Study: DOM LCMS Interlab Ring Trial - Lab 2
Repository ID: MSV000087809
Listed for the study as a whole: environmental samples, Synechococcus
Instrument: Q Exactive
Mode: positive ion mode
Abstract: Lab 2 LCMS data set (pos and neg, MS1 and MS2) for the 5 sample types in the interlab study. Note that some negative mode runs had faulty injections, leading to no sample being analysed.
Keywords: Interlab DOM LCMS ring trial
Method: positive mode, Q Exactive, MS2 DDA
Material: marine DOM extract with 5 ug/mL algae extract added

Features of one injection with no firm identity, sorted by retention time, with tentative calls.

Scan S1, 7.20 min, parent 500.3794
(57.034 8.1) <C3H5O+> | (59.049 100.0) <C3H7O+> | (115.076 4.5) <C6H11O2+> | (117.091 42.9) <C6H13O2+> | (175.133 17.3) <C9H19O3+> | (233.175 7.6) <C12H25O4+>
Annotation: Likely PPG (8), CC(O)COC(C)COC(C)COC(C)COC(C)COC(C)COC(C)COC(C)CO (C24H50O9, [M+NH4]+). Likely class: Organooxygen compounds. Estimated probability 0.70.
Chance of each structure for C24H50O9 [M+NH4]+: PPG (8), CC(O)COC(C)COC(C)COC(C)COC(C)COC(C)COC(C)COC(C)CO (0.70); CC(O)COC(C)COC(C)COC(C)COCC(C)OCC(C)OCC(C)OCC(C)O (0.06); something else (0.24)

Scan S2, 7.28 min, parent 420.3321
(57.034 5.8) <C3H5O+> | (71.085 5.7) <C5H11+> | (73.028 14.6) <C3H5O2+> | (95.086 7.3) <C7H11+> | (97.065 10.9) <C6H9O+> | (99.044 7.3) <C5H7O2+> | (101.060 6.2) <C5H9O2+> | (107.086 6.0) <C8H11+> | (109.101 5.8) <C8H13+> | (113.060 8.1) <C6H9O2+> | (115.039 6.3) <C5H7O3+> | (115.076 5.1) <C6H11O2+> | (123.081 7.4) | (169.086 5.4) <C9H13O3+> | (270.279 14.6) <C17H36NO+> | (288.290 100.0) <C17H38NO2+> | (385.164 5.0) | (385.207 7.4) | (388.176 5.7) | (403.165 9.1) | (403.221 9.7) | (420.332 86.6) <C22H46NO6+ precursor>
Annotation: Ion formula probably C22H46NO6+. This scan alone may not settle the call. Estimated probability 0.70.

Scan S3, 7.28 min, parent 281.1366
(81.070 4.0) <C6H9+> | (99.044 11.9) <C5H7O2+> | (109.101 4.6) <C8H13+> | (119.086 4.4) <C9H11+> | (121.101 4.8) <C9H13+> | (123.080 12.2) | (133.101 4.8) <C10H13+> | (161.096 6.3) <C11H13O+> | (165.091 4.6) <C10H13O2+> | (175.112 5.3) <C12H15O+> | (185.132 3.9) | (189.091 7.0) <C12H13O2+ (CH9NaO3 lost)> | (203.107 4.9) <C13H15O2+ (H7NaO3 lost)> | (203.143 13.4) | (207.102 4.3) <C12H15O3+ (CH7NaO2 lost)> | (221.116 8.6) | (231.138 7.3) | (245.154 4.8) | (249.112 7.3) | (249.149 10.0) | (263.165 9.6) | (281.136 100.0) <C13H22NaO5+ precursor>
Annotation: Likely formula C13H22O5 ([M+Na]+, ion C13H22NaO5+). Another ion of the same compound would help confirm this. Estimated probability 0.93.
